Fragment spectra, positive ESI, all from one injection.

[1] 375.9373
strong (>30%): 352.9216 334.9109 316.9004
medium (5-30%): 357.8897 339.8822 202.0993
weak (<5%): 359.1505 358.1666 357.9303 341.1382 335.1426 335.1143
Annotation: Likely inorganic or metal-containing ion. Eluted at 2.8 min.

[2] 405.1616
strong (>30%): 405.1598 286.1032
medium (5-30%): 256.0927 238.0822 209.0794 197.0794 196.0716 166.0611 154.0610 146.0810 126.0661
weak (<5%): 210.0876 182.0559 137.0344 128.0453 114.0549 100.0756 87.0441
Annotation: Fragments with one fitting formula: 154.0610 C6H8N3O2+, 146.0810 C6H12NO3+, 126.0661 C5H8N3O+, 100.0756 C5H10NO+. Candidate ion formulas, none certain: C15H25N4O9+ (score 0.53, explains 100%). If right, neutral C15H24N4O9, [M+H]+. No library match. Eluted at 3.0 min.

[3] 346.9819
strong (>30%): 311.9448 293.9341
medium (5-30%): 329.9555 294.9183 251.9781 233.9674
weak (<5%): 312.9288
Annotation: Likely inorganic or metal-containing ion. Eluted at 2.8 min.

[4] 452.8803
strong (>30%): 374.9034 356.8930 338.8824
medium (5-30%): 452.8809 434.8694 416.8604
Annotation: Likely inorganic or metal-containing ion. Eluted at 3.0 min.

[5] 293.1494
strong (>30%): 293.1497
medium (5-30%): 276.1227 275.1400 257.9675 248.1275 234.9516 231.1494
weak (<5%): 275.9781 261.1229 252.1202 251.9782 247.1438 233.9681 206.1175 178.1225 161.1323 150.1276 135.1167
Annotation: Losses from the precursor: NH3 to 276.1227, H2O to 275.1400, CH3NO to 248.1275, CH2O2 to 247.1438. Likely formula C15H20N2O4 ([M+H]+, ion C15H21N2O4+). Eluted at 2.9 min.
Possible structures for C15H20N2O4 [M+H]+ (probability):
- Bripiodionen, CC(C)C1OC(=C2C(=O)C(CC(N)=O)N=C2O)C=CC1C (0.10)
- Epiderstatin, CC1CC(C)C(O)=NC1=CC(=O)CC1CC(=O)N=C(O)C1 (0.08)
- something else (0.82)

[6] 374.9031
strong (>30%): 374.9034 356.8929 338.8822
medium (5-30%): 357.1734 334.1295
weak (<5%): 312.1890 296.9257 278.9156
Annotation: Likely inorganic or metal-containing ion. Eluted at 2.9 min.

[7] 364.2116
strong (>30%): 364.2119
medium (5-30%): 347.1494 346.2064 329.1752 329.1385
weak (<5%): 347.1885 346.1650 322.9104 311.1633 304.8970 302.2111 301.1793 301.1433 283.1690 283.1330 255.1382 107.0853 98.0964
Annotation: Losses from the precursor: H2O + NH3 to 329.1752. Tentative composition C20H30NO5+. Eluted at 2.7 min.

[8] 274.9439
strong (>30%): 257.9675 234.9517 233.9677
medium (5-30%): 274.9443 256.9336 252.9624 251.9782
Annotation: Likely inorganic or metal-containing ion. Eluted at 3.0 min.

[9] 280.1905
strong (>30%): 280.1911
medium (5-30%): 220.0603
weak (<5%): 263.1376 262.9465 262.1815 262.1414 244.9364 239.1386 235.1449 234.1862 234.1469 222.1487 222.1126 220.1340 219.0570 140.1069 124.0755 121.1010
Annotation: Losses from the precursor: CH2O2 to 234.1862. Tentative composition C16H26NO3+. A better scan would help confirm this. Eluted at 2.7 min.

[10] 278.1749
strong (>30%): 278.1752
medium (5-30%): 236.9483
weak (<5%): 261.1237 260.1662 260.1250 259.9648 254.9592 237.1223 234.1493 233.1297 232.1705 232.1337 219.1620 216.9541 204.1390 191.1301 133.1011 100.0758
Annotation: Losses from the precursor: C2H6O to 232.1337. Tentative composition C16H24NO3+. Eluted at 2.8 min.

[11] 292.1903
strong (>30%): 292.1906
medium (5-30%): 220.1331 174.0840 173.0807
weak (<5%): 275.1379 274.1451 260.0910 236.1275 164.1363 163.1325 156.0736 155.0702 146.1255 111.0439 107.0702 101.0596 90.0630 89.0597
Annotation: Losses from the precursor: C4H8 to 236.1275. Tentative composition C17H26NO3+. Eluted at 2.9 min.

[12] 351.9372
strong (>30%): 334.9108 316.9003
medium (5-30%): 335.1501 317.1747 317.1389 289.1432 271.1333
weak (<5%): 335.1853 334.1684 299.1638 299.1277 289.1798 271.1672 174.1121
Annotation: Losses from the precursor: NH3 to 334.9108, H2O + NH3 to 316.9003. Candidate ion formulas, none certain: C14H8BrClNO3+ (score 0.10, explains 31%). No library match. Eluted at 3.0 min.

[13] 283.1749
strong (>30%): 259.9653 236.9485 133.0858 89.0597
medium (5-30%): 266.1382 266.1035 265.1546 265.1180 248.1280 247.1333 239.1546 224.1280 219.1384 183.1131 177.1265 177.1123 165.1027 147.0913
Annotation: Fragments with one fitting formula: 147.0913 C9H11N2+, 133.0858 C6H13O3+, 89.0597 C4H9O2+. Often a marker: 133.0858 (polyethylene glycol unit), 89.0597 (polyethylene glycol unit); isomers are possible. No confident formula. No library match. Eluted at 2.8 min.

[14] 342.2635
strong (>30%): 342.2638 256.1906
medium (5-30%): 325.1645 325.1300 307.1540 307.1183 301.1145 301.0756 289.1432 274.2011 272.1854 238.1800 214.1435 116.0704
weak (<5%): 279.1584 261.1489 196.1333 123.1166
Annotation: Losses from the precursor: C5H8 to 274.2011. Tentative composition C19H36NO4+. Eluted at 2.9 min.

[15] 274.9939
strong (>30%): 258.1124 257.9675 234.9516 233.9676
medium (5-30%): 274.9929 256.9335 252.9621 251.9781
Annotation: Likely inorganic or metal-containing ion. Eluted at 2.9 min.

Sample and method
Source given for the study: environmental samples
MS platform: Q Exactive
Material: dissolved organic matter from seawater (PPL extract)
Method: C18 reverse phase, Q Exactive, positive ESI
Extract: solid phase extraction (PPL), methanol
Dataset: Lab ETNP 2017 and 2018
MassIVE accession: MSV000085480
